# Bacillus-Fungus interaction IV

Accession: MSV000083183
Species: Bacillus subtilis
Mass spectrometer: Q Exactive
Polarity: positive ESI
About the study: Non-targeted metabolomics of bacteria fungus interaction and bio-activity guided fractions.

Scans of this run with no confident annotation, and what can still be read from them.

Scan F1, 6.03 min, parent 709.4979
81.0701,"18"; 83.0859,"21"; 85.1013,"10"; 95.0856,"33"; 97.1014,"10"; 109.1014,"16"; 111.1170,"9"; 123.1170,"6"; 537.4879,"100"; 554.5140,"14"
Small ions: 123.1170 C9H15+, 111.1170 C8H15+, 109.1014 C8H13+, 97.1014 C7H13+, 95.0856 C7H11+, 85.1013 C6H13+, 83.0859 C6H11+, 81.0701 C6H9+.

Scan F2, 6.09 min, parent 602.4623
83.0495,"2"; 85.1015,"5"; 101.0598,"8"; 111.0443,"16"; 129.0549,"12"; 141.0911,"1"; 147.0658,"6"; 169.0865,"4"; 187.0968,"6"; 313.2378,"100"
Small ions: 147.0658 C6H11O4+, 129.0549 C6H9O3+, 111.0443 C6H7O2+, 101.0598 C5H9O2+. Tentative formulas, best first: C33H64NO8+ (86% of fragment height).

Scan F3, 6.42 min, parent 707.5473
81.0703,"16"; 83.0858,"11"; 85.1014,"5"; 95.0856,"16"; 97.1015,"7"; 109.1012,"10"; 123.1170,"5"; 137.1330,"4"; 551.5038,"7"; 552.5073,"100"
Small ions: 123.1170 C9H15+, 109.1012 C8H13+, 97.1015 C7H13+, 95.0856 C7H11+, 85.1014 C6H13+, 83.0858 C6H11+, 81.0703 C6H9+.
